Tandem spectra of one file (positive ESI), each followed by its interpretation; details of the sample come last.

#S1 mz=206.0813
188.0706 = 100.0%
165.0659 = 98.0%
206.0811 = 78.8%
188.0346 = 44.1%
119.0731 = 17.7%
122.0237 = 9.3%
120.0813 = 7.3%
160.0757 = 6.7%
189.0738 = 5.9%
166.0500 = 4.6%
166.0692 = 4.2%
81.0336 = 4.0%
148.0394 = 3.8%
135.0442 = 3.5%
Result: C11H12NO3+; most likely C11H11NO3 as [M+H]+. No structure assigned. Retention time: 31 s.

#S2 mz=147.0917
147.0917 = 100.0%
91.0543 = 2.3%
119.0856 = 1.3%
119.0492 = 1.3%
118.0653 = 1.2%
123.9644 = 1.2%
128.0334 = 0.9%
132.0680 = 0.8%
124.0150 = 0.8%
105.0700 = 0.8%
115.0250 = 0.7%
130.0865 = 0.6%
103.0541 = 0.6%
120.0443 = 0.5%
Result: Ion formula C9H11N2+; adduct and structure open. Retention time: 32 s.

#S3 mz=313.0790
313.0787 = 100.0% C12H17N4O2S2+ precursor
122.0713 = 81.9% C6H8N3+
123.0799 = 10.2% C8H11O+
227.1432 = 7.8%
175.1120 = 6.3%
295.0681 = 5.5% C12H15N4OS2+
283.2059 = 4.2%
81.0448 = 3.6% C4H5N2+
91.0542 = 3.5% C7H7+
110.0714 = 3.5% C5H8N3+
248.9014 = 3.2%
265.1114 = 3.2%
266.9111 = 2.9%
251.0967 = 2.9%
Result: Tentative composition C12H17N4O2S2+. Confidence 0.70. Retention time: 32 s.

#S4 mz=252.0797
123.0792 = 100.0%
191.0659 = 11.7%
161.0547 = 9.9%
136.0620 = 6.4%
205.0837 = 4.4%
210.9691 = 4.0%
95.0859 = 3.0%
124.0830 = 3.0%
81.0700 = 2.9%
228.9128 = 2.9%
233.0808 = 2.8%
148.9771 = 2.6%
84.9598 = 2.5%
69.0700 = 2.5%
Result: Ranked ion formulas (unconfirmed): C11H14N3O2S+, score 0.11. Retention time: 33 s.

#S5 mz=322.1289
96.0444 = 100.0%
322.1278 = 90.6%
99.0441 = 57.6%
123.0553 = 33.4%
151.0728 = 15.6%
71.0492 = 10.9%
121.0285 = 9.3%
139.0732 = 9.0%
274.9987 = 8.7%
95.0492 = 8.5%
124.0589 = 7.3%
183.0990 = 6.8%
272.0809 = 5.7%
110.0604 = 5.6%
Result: Low-mass fragments fit 123.0553 C6H7N2O+, 110.0604 C6H8NO+, 99.0441 C5H7O2+, 96.0444 C5H6NO+, 95.0492 C6H7O+, 71.0492 C4H7O+. Ranked ion formulas (unconfirmed): C8H26N3O6P2+, score 0.09. Retention time: 34 s.

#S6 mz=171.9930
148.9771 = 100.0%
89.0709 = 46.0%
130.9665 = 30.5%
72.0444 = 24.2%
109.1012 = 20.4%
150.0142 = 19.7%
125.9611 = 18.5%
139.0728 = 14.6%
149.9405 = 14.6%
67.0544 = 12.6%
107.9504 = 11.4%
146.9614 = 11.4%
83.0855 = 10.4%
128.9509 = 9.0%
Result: Likely inorganic or metal-containing ion. Confidence 0.80. Retention time: 34 s.

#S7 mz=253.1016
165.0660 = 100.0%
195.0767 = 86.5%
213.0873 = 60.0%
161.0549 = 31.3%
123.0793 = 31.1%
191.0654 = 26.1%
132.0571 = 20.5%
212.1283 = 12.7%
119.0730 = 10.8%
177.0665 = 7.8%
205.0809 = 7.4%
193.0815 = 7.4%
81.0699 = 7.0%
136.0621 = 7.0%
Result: Low-mass fragments fit 81.0699 C6H9+. Retention time: 35 s.

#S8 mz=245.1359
151.0728 = 100.0%
213.1095 = 14.5% C7H13N6O2+
195.0991 = 10.1% C7H11N6O+
165.0884 = 10.0% C6H9N6+
183.0991 = 5.0% C6H11N6O+
181.0975 = 3.4%
181.0831 = 3.4%
163.0727 = 2.9%
152.0778 = 2.3%
Result: Tentative composition C8H17N6O3+. A better scan would help confirm this. Confidence 0.69. Retention time: 35 s.
Ranked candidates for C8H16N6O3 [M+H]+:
  25% COCNc1nc(NCO)nc(NCOC)n1
  11% COCN(COC)c1nc(N)nc(NCO)n1
  64% other

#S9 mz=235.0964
217.0858 = 100.0% C13H13O3+
235.0970 = 60.2% C13H15O4+ precursor
136.0758 = 41.7%
189.0910 = 35.7% C12H13O2+
107.0492 = 33.8% C7H7O+
175.0753 = 28.7% C11H11O2+
191.0704 = 23.2% C11H11O3+
161.0962 = 19.1% C11H13O+
113.9637 = 17.3%
129.0655 = 14.6%
185.0598 = 13.3% C12H9O2+
131.9744 = 12.5%
207.1133 = 10.8%
165.0660 = 9.2%
Result: C13H15O4+; most likely C13H14O4 as [M+H]+. No structure assigned. Confidence 0.85. Retention time: 35 s.

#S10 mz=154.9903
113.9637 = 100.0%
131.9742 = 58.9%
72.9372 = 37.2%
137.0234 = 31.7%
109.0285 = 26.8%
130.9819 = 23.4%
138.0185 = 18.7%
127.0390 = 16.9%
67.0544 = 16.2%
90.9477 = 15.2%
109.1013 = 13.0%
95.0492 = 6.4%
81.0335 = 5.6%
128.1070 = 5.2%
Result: Likely iron adduct ion: FeC4H7N2O+. Confidence 0.93. Retention time: 36 s.

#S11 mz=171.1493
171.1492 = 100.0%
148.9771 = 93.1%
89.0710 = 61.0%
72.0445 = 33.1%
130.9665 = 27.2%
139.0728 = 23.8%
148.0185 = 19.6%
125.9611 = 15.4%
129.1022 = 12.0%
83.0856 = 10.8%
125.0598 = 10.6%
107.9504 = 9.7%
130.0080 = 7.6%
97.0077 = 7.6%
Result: Tentative composition C9H19N2O+. Retention time: 37 s.

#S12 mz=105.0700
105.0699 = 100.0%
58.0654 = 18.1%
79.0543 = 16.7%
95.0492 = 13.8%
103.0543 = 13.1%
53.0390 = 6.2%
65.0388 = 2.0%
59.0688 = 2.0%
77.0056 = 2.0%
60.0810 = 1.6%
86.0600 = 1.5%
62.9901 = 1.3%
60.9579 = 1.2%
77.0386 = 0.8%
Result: Ion formula C8H9+; adduct and structure open. Retention time: 37 s.

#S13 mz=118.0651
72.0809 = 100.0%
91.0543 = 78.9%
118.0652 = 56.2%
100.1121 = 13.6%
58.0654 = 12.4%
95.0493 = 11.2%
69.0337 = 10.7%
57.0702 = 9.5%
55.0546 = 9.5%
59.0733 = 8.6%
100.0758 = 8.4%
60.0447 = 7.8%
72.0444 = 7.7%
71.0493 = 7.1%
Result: Tentative composition C8H8N+. Retention time: 38 s.

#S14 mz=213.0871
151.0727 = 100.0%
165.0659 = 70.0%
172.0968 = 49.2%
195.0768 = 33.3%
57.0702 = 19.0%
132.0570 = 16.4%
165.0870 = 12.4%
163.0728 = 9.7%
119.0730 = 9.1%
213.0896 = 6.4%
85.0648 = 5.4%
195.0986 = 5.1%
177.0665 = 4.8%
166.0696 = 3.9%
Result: [M+H]+ of C9H12N2O4; best candidate, uncertain: NC(CO)C(O)c1ccc([N+](=O)[O-])cc1. Retention time: 38 s.

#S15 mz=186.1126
121.1012 = 100.0%
81.0699 = 73.0% C6H9+
167.1067 = 64.4%
57.0702 = 31.8% C4H9+
102.0914 = 31.0% C5H12NO+
102.0550 = 28.4% C4H8NO2+
149.0962 = 24.1%
123.1169 = 23.6%
93.0699 = 22.9% C7H9+
67.0544 = 21.1% C5H7+
122.1046 = 21.1%
79.0543 = 16.6% C6H7+
168.1104 = 16.0%
85.0285 = 13.9% C4H5O2+
Result: C9H16NO3+; most likely C9H15NO3 as [M+H]+. No structure assigned. A better scan would help confirm this. Confidence 0.77. Retention time: 39 s.
Ranked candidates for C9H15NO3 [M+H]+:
  6% CC(=O)CC(=O)NC(=O)CC(C)C (in silico)
  5% 2-methyl-N-(3-oxobutanoyl)butanamide, CCC(C)C(=O)NC(=O)CC(C)=O
  4% N-(3-oxobutanoyl)pentanamide, CCCCC(=O)NC(=O)CC(C)=O
  85% other

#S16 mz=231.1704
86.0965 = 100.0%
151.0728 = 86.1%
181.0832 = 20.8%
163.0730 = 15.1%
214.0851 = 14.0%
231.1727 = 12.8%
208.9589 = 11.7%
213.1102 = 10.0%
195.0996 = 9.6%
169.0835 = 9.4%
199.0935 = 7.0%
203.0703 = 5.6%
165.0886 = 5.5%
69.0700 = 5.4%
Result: C11H23N2O3+; most likely C11H22N2O3 as [M+H]+. No structure assigned. Retention time: 39 s.

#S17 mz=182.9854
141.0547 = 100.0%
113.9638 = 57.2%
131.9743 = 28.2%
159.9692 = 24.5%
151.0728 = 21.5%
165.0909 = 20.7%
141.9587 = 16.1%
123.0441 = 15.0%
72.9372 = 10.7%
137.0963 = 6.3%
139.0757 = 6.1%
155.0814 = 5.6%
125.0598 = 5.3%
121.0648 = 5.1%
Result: Likely iron adduct ion: FeC5H7N2O2+. Confidence 0.80. Retention time: 39 s.

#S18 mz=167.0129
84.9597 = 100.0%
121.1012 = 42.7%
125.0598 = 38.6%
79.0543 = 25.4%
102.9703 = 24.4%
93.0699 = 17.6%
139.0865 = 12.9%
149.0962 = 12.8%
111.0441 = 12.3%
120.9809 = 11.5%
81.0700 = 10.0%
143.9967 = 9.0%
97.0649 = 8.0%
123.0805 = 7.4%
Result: Likely calcium adduct ion: CaC5H7N2O2+. A better scan would help confirm this. Confidence 0.87. Retention time: 40 s.

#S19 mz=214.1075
172.0969 = 100.0% C8H14NO3+
151.0728 = 29.6%
214.1077 = 24.7% C10H16NO4+ precursor
165.0660 = 22.9%
195.0768 = 9.3%
57.0702 = 8.9% C4H9+
86.0965 = 8.5% C5H12N+
85.0648 = 6.3% C5H9O+
132.0571 = 5.4%
163.0729 = 5.2%
149.9405 = 4.1%
173.1005 = 4.0%
166.0696 = 4.0%
139.0727 = 3.6%
Result: C10H16NO4+; most likely C10H15NO4 as [M+H]+. No structure assigned. Confidence 0.85. Retention time: 40 s.

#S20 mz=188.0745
170.0635 = 100.0% C8H12NOS+
188.0729 = 22.4% C8H14NO2S+ precursor
123.0805 = 15.4% C8H11O+
81.0700 = 15.2% C6H9+
165.9818 = 12.3%
57.0702 = 12.0% C4H9+
88.0216 = 10.7% C3H6NS+
125.0960 = 10.2% C8H13O+
95.0856 = 9.0% C7H11+
56.9651 = 8.1%
97.1012 = 7.9% C7H13+
83.0856 = 7.1% C6H11+
106.0863 = 7.1% C4H12NO2+
67.0544 = 6.8% C5H7+
Result: C8H14NO2S+; most likely C8H13NO2S as [M+H]+. No structure assigned. Class: Azoles. A better scan would help confirm this. Confidence 0.88. Retention time: 41 s.

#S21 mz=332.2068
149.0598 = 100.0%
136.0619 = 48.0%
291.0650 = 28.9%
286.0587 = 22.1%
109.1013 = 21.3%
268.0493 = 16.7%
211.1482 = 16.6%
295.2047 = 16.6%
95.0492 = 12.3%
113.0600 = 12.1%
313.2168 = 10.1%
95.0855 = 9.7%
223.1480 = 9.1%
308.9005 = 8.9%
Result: Tentative composition C16H30NO6+. A better scan would help confirm this. Retention time: 42 s.

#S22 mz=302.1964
102.0914 = 100.0% C5H12NO+
302.1962 = 94.7% C15H28NO5+ precursor
123.1169 = 27.2% C9H15+
261.0758 = 21.7%
85.0648 = 12.9% C5H9O+
62.0603 = 7.3% C2H8NO+
81.0701 = 5.6% C6H9+
128.1073 = 3.7%
205.0857 = 3.1%
84.0807 = 2.6%
202.1074 = 2.6%
103.0944 = 2.6%
58.0655 = 2.5%
57.0702 = 2.3%
Result: [M+H]+ of C15H27NO5; best candidate, uncertain: CC1(C)CC(OC(=O)CCC(=O)O)CC(C)(C)N1CCO. Confidence 0.62. Retention time: 42 s.
Ranked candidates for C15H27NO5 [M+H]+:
  62% CC1(C)CC(OC(=O)CCC(=O)O)CC(C)(C)N1CCO
  5% CC1(C)CC(O)CC(C)(C)N1CCOC(=O)CCC(=O)O
  4% CCON1C(C)(C)CC(OC(=O)CCC(=O)O)CC1(C)C
  3% CC(O)N1C(C)(C)CC(OC(=O)CCC(=O)O)CC1(C)C
  26% other

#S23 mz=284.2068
239.1490 = 100.0% C10H23O6+
191.0817 = 65.3%
89.0597 = 61.0% C4H9O2+
237.0871 = 52.5%
133.0860 = 47.6% C6H13O3+
57.0702 = 35.1% C4H9+
71.0856 = 31.8% C5H11+
69.0700 = 27.5% C5H9+
95.0856 = 23.1% C7H11+
97.1013 = 21.3% C7H13+
83.0855 = 21.1% C6H11+
81.0700 = 20.2% C6H9+
121.1013 = 16.9% C9H13+
85.1012 = 15.5% C6H13+
Result: C12H30NO6+; most likely C12H26O6 as [M+NH4]+. No structure assigned. Class: Organooxygen compounds. A better scan would help confirm this. Confidence 0.85. Retention time: 43 s.
Ranked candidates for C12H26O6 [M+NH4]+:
  49% 3,6,9,12,15-Pentaoxaheptadecan-1-ol, CCOCCOCCOCCOCCOCCO
  51% other

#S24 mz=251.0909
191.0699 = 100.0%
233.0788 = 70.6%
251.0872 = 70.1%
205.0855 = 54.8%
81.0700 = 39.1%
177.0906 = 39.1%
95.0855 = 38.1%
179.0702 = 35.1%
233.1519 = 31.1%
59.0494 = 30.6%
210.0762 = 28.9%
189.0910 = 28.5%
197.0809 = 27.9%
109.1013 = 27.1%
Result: Neutral losses: CH2O2 to 205.0855, C2H4O2 to 191.0699, C2H2O3 to 177.0906. Low-mass fragments fit 109.1013 C8H13+, 95.0855 C7H11+, 81.0700 C6H9+, 59.0494 C3H7O+. Retention time: 43 s.

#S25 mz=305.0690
113.0597 = 100.0% C6H9O2+
95.0492 = 23.9% C6H7O+
139.0391 = 20.5% C7H7O3+
97.0285 = 20.1% C5H5O2+
107.0492 = 9.5% C7H7O+
79.0543 = 9.4% C6H7+
135.0441 = 9.1% C8H7O2+
114.0631 = 8.2%
274.9988 = 6.5%
136.0520 = 5.4%
69.0336 = 5.1% C4H5O+
119.0491 = 4.8% C8H7O+
153.0547 = 4.3% C8H9O3+
151.0753 = 3.6%
Result: Tentative composition C12H17O7S+. This ion alone may not settle the call. Confidence 0.68. Retention time: 43 s.

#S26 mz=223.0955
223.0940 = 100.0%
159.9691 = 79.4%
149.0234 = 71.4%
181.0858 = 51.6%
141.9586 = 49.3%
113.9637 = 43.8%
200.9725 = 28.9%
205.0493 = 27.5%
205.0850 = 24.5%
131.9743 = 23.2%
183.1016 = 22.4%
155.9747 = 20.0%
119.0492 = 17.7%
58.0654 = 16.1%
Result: Neutral losses: H2O to 205.0850, C2H2O to 181.0858. Low-mass fragments fit 58.0654 C3H8N+. Retention time: 44 s.

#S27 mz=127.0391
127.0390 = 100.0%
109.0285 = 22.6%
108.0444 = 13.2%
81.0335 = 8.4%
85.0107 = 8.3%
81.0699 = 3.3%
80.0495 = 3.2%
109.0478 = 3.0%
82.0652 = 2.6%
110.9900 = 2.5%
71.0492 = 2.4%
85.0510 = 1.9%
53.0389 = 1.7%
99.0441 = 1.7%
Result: Ion formula C6H7O3+; adduct and structure open. Retention time: 44 s.

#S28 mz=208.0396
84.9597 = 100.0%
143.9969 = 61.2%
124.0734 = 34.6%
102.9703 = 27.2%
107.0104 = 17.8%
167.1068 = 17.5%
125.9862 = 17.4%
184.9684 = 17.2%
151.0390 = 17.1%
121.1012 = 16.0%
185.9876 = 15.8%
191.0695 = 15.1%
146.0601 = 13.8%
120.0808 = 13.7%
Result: Not annotated. Retention time: 44 s.

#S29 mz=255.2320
237.0890 = 100.0%
57.0702 = 85.9% C4H9+
207.0766 = 84.0%
81.0700 = 75.6% C6H9+
95.0857 = 71.7% C7H11+
69.0701 = 70.5% C5H9+
83.0855 = 66.0% C6H11+
195.1384 = 65.7%
109.1012 = 60.0% C8H13+
89.0598 = 58.2%
239.1492 = 58.1%
121.1013 = 58.0% C9H13+
179.0828 = 57.3%
135.1171 = 51.5% C10H15+
Result: Ion formula C16H31O2+; adduct and structure open. Confidence 1.00. Retention time: 45 s.

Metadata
Acquired on: Q Exactive
Run details: material: fungal culture extract; method: C18 reverse phase, positive ESI, Q Exactive; run type: medium control; extract: ethyl acetate; time: 3 weeks
Data set: Chemical and Genetic Fungal Diversity
